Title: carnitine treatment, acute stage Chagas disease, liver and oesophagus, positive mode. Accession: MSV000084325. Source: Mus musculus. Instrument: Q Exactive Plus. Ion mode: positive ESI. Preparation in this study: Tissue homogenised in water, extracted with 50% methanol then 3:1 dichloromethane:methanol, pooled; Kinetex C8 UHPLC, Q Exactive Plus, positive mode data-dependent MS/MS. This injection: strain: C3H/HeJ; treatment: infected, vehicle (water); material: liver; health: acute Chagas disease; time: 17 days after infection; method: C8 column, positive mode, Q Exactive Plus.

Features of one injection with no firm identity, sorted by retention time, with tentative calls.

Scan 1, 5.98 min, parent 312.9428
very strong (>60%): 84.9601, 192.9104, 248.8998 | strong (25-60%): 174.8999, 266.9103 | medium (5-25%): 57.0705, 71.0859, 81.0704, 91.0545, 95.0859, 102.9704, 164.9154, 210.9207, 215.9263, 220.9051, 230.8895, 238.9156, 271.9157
Reads as inorganic or metal-containing ion. Confidence 0.80.

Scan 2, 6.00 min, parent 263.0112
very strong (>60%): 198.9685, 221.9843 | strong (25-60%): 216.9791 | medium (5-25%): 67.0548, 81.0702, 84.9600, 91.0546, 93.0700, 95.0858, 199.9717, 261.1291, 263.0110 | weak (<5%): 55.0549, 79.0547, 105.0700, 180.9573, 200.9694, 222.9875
Reads as iron adduct ion (FeC10H11N2O3+). Confidence 0.66.

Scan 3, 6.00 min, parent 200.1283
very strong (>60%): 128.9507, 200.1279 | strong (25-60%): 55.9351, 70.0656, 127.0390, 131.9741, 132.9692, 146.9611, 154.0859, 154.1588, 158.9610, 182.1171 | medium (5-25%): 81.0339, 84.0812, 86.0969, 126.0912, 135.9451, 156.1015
Ion formula probably C10H18NO3+.

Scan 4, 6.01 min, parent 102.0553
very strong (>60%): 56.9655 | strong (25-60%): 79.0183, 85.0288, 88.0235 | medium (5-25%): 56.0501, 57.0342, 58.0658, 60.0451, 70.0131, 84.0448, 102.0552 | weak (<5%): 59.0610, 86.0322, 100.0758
Ion formula probably C4H8NO2+. Some main peaks are unassigned, so the spectrum may be mixed.

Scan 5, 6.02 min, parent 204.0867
very strong (>60%): 60.0450 [C2H6NO+ (loss of C6H8O4)] | strong (25-60%): 113.9637 | medium (5-25%): 72.9376, 81.0339 [C5H5O+ (loss of C3H9NO4)], 84.0448 [C4H6NO+ (loss of C4H8O4)], 85.0287 [C4H5O2+ (loss of C4H9NO3)], 126.0550 [C6H8NO2+ (loss of C2H6O3)], 131.9741, 154.9900, 204.0863 [precursor] | weak (<5%): 56.9654, 84.9601, 91.0545, 99.0442, 105.0701, 138.0548, 144.0652, 201.0065
Ion formula C8H14NO5+; adduct and structure open. This scan alone may not settle the call. Confidence 0.92.
Ranked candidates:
- N-Acetyl-glucopyranosylamine, CC(=O)NC1OC(CO)C(O)C(O)C1O as [M+H-H2O]+: 6%
- CC1=NC2C(O1)OC(CO)C(O)C2O as [M+H]+: 3%
- CC(=O)NC1C2OCC(O2)C(O)C1O as [M+H]+: 3%
- not listed: 88%

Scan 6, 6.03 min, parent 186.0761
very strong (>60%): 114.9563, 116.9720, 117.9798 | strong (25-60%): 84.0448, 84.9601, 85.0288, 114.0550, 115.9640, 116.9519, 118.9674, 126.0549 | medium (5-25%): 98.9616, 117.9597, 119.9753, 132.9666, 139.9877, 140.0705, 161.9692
Ion formula probably C8H12NO4+. Another ion of the same compound would help confirm this. Some main peaks are unassigned, so the spectrum may be mixed.

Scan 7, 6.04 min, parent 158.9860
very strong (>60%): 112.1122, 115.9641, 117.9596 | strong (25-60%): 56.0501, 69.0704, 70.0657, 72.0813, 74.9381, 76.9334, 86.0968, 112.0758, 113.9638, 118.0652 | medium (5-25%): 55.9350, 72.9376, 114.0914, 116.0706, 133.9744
Reads as inorganic or metal-containing ion. This scan alone may not settle the call. Confidence 0.78.

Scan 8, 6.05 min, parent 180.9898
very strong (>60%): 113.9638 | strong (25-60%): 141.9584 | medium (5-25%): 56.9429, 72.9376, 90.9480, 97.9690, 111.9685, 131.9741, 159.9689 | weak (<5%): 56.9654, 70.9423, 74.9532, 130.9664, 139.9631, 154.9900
Ion formula C6H6KO4+; adduct and structure open. Another ion of the same compound would help confirm this. Some main peaks are unassigned, so the spectrum may be mixed.

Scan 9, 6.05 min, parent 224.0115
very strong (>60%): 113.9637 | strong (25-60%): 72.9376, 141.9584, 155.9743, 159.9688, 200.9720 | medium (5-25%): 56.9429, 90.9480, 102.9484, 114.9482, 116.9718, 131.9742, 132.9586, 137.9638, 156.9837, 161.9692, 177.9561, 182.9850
Reads as inorganic or metal-containing ion. Confidence 0.80.

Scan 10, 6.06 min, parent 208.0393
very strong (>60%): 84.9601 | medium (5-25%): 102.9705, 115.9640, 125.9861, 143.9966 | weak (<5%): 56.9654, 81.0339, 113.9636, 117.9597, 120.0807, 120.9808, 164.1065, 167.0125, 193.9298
Reads as calcium adduct ion (CaC7H10N3O2+). Confidence 0.80.

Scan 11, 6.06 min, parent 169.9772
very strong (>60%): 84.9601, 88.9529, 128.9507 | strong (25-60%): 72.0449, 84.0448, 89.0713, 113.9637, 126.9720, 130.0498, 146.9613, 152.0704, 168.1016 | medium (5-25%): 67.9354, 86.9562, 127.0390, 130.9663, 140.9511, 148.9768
Reads as inorganic or metal-containing ion. This scan alone may not settle the call. Confidence 0.78.

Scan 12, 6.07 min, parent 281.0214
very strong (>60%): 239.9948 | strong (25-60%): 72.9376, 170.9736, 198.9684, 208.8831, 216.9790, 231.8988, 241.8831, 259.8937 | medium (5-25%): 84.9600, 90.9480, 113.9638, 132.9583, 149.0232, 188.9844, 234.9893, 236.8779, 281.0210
Reads as inorganic or metal-containing ion. Confidence 0.80.

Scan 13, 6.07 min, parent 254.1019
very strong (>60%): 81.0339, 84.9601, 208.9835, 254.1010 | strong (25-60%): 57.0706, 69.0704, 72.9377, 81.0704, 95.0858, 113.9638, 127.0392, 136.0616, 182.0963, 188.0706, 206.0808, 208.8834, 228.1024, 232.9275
Low-mass fragments fit 95.0858 C7H11+, 81.0704 C6H9+, 81.0339 C5H5O+, 69.0704 C5H9+, 57.0706 C4H9+.

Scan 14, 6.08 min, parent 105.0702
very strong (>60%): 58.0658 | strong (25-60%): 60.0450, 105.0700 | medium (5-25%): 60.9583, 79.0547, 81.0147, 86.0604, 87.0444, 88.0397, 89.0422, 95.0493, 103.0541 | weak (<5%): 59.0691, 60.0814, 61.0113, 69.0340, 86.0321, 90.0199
Ion formula C8H9+; adduct and structure open. May be an in-source fragment. Some main peaks are unassigned, so the spectrum may be mixed.

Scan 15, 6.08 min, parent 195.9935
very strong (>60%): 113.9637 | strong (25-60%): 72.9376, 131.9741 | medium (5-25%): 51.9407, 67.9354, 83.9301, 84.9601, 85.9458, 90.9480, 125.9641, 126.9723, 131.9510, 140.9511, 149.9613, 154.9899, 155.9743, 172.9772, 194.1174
Reads as inorganic or metal-containing ion. Confidence 0.80.

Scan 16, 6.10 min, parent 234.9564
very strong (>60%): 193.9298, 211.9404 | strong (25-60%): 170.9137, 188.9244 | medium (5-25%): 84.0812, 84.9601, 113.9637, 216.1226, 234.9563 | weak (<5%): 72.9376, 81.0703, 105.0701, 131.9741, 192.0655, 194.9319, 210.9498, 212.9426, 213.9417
Reads as inorganic or metal-containing ion. Confidence 0.80.

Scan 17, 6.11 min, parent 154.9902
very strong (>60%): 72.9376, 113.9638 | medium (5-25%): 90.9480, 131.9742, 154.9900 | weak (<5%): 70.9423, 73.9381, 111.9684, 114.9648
Reads as inorganic or metal-containing ion. Confidence 0.80.

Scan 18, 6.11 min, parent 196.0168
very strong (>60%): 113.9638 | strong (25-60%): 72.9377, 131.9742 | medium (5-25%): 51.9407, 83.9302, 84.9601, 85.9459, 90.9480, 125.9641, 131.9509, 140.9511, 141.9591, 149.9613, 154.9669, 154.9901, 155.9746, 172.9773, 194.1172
Reads as inorganic or metal-containing ion. Confidence 0.80.

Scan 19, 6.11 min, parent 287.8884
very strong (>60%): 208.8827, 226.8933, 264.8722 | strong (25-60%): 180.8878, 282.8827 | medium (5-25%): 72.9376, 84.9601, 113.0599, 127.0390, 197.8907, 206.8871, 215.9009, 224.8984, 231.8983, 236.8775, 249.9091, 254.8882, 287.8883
Reads as inorganic or metal-containing ion. Confidence 0.80.

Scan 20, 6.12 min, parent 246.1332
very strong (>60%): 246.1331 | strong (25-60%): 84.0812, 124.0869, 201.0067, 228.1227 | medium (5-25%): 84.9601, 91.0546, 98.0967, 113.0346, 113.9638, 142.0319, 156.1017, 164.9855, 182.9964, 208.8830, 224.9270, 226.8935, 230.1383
Ion formula C11H20NO5+; adduct and structure open. This scan alone may not settle the call.

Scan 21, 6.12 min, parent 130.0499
very strong (>60%): 84.0448 [C4H6NO+ (loss of CH2O2)], 86.0968 | medium (5-25%): 82.0656, 84.0812, 128.0423, 128.0705, 130.0499 [precursor] | weak (<5%): 56.0501 [C3H6N+ (loss of C2H2O3)], 57.0342, 69.0704, 83.0496, 85.0481, 100.0760, 128.1070
Likely Pyroglutamic acid, O=C1CCC(C(=O)O)N1 or a close isomer (C5H7NO3, [M+H]+). Likely class: Carboxylic acids and derivatives. Confidence 0.76.
Ranked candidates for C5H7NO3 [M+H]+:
- Pyroglutamic acid, O=C1CCC(C(=O)O)N1: 41%
- 4-hydroxy-2,3-dihydro-1H-pyrrole-2-carboxylic acid, O=C(O)C1CC(O)=CN1: 3%
- not listed: 56%

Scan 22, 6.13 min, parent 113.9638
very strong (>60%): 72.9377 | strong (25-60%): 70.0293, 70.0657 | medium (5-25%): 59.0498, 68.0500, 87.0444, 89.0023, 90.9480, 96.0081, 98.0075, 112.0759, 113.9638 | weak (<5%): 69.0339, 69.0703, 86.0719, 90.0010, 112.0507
Reads as iron adduct ion (FeC2H4NO+). This scan alone may not settle the call. Confidence 0.95.

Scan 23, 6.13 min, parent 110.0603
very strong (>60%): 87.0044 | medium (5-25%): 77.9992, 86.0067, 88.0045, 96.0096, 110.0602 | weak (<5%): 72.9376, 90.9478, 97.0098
Ion formula C6H8NO+; adduct and structure open. This scan alone may not settle the call. Some main peaks are unassigned, so the spectrum may be mixed.

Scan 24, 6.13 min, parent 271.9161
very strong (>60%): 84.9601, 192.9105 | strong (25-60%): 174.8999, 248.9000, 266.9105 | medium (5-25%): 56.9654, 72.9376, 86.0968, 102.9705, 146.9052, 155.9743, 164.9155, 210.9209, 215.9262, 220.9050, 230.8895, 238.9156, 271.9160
Reads as inorganic or metal-containing ion. Confidence 0.80.

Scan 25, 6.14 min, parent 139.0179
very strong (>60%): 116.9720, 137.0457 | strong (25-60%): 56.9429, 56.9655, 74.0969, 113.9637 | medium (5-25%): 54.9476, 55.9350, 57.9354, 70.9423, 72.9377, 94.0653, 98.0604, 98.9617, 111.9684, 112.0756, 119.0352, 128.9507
Reads as inorganic or metal-containing ion. This scan alone may not settle the call. Confidence 0.78.
